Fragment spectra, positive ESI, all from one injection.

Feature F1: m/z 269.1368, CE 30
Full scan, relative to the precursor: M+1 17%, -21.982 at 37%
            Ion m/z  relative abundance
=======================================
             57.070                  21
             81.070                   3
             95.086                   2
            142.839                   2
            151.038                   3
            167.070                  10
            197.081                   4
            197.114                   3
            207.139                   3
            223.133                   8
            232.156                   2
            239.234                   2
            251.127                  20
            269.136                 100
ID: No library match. Ranked ion formulas (unconfirmed): C13H18N4NaO+, score 0.14. Mass differences fit H2O to 251.127. Small ions: 95.086 C7H11+, 81.070 C6H9+, 57.070 C4H9+. It comes off at 4.3 min.

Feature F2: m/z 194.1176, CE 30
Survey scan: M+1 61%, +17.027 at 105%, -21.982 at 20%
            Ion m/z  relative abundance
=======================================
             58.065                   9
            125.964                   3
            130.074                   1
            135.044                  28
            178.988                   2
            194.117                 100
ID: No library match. No confident formula. Mass differences fit C3H9N to 135.044. Small ions: 58.065 C3H8N+. It comes off at 4.3 min.

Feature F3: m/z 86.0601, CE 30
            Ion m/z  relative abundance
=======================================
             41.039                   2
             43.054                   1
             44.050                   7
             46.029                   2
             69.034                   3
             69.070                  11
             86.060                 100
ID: C4H8NO+; most likely C4H7NO as [M+H]+. No structure assigned. The spectrum may be mixed. It comes off at 4.3 min.
Peak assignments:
- 86.060 = C4H8NO+ (precursor)
- 69.034 = C4H5O+ loss of NH3
- 46.029 = CH4NO+ loss of C3H4
- 44.050 = C2H6N+ loss of C2H2O
- 43.054 = C3H7+ loss of HNCO
- 41.039 = C3H5+ loss of CH3NO

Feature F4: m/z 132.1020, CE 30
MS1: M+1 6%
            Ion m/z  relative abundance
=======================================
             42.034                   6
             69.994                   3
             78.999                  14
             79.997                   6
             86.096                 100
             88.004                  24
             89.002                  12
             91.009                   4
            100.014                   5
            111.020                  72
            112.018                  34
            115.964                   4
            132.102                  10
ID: The ion is C6H14NO2+. A better scan would help confirm this. Some main peaks are unassigned, so the spectrum may be mixed. It comes off at 4.3 min.

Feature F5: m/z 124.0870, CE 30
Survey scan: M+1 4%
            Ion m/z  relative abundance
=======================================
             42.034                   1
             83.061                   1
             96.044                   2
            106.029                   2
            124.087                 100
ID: Tentative composition C6H10N3+. A better scan would help confirm this. It comes off at 4.3 min.

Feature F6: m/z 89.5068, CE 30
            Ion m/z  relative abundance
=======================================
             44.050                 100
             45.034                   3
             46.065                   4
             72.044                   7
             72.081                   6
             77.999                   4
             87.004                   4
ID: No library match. No confident formula. The spectrum may be mixed. It comes off at 4.3 min.

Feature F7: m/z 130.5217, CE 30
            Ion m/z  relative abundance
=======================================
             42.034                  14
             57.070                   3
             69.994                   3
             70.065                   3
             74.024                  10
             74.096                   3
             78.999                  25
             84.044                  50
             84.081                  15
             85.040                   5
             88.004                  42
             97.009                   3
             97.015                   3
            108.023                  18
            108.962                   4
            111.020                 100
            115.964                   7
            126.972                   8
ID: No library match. No confident formula. The spectrum may be mixed. It comes off at 4.3 min.

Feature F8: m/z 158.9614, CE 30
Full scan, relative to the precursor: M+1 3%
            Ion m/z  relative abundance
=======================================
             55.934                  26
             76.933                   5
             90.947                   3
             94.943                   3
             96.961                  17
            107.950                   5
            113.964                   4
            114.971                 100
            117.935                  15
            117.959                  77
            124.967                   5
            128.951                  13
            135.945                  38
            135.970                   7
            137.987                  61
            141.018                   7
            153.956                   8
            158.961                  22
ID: Likely inorganic or metal-containing ion. It comes off at 4.3 min.

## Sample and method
Species: Lacticaseibacillus casei
Mass spectrometer: Thermo Orbitrap Exploris 120
Treatment: hydrogen peroxide oxidative stress
Genotype: wild type
Method: positive ion mode, reversed phase
Material: bacterial cells
Dose: 1.5 mM
Time: 2 hours
Medium: MRS
Data set: Study on the metabolic pathways of evolutionary Lacticaseibacillus casei and wild-type Lacticaseibacillus casei under oxidative stress
